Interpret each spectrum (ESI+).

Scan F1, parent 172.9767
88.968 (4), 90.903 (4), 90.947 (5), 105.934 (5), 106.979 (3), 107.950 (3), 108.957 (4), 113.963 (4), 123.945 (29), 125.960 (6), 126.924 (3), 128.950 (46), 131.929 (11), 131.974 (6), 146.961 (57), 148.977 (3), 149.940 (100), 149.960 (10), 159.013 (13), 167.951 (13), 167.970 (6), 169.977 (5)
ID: Reads as inorganic or metal-containing ion. It comes off at 45 s.

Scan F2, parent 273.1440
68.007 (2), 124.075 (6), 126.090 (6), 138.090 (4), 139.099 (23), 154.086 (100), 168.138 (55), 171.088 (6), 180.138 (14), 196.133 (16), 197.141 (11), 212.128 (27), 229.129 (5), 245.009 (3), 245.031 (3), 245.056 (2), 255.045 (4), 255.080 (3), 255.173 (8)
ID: Ion C12H21N2O5+, likely [M+H]+ of C12H20N2O5; structure open. Class: Carboxylic acids and derivatives. A better scan would help confirm this. It comes off at 109 s.
Fragment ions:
  212.128 C11H18NO3+ (CH3NO2 lost)
  196.133 C11H18NO2+ (CH3NO3 lost)
  180.138 C11H18NO+ (CH3NO4 lost)
  168.138 C10H18NO+ (C2H3NO4 lost)
  154.086 C8H12NO2+ (C4H9NO3 lost)
  138.090 C8H12NO+ (C4H9NO4 lost)
  126.090 C7H12NO+ (C5H9NO4 lost)
  124.075 C7H10NO+ (C5H11NO4 lost)
Possible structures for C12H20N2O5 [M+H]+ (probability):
  COC(=O)CCC(NC(=O)C1CCCN1)C(=O)OC (in silico) (0.15)
  2-[[(2S)-pyrrolidine-2-carbonyl]amino]heptanedioic acid, O=C(O)CCCCC(NC(=O)C1CCCN1)C(=O)O (0.03)
  not listed (0.82)

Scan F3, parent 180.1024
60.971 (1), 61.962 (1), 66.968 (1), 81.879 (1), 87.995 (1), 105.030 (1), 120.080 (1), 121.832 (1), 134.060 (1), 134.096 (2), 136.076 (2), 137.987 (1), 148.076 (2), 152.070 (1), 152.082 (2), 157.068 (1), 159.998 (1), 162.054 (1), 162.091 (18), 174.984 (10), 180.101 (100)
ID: Mass differences fit H2O to 162.091, CH4O to 148.076. Small ions: 152.070 C8H10NO2+, 136.076 C8H10NO+, 134.096 C9H12N+. It comes off at 66 s.

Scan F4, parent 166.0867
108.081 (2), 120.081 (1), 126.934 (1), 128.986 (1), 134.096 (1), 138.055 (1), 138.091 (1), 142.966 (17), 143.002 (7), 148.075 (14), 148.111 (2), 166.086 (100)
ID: Ion C9H12NO2+, likely [M+H]+ of C9H11NO2; structure open. It comes off at 51 s.

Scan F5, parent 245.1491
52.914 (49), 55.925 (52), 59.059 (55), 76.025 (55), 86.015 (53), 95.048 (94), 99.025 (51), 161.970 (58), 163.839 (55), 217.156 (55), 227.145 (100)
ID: Ion formula C11H21N2O4+; adduct and structure open. A better scan would help confirm this. It comes off at 124 s.

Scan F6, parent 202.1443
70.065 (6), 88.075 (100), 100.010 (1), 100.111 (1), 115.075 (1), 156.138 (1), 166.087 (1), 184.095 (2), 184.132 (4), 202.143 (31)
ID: Small ions: 88.075 C4H10NO+, 70.065 C4H8N+. It comes off at 54 s.

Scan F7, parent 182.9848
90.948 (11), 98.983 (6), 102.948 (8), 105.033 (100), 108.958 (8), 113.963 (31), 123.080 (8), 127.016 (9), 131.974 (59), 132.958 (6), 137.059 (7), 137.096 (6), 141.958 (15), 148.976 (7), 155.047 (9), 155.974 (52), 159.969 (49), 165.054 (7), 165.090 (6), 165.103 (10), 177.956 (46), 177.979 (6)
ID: Reads as inorganic or metal-containing ion. It comes off at 63 s.

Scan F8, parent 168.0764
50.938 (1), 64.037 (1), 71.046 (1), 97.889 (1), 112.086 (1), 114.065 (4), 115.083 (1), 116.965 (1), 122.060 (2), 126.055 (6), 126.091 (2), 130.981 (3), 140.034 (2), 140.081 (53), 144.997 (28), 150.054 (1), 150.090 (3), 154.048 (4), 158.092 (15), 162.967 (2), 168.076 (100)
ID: Best ion formula, uncertain: C7H10N3O2+. It comes off at 64 s.
Fragment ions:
  168.076 C7H10N3O2+ precursor
  140.081 C6H10N3O+ (CO lost)
  126.055 C6H8NO2+ (CH2N2 lost)
  114.065 C4H8N3O+ (C3H2O lost)

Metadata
Source given for the study: environmental samples
MS platform: LTQ Orbitrap Elite
Run details: material: sea spray aerosol on filter
Title: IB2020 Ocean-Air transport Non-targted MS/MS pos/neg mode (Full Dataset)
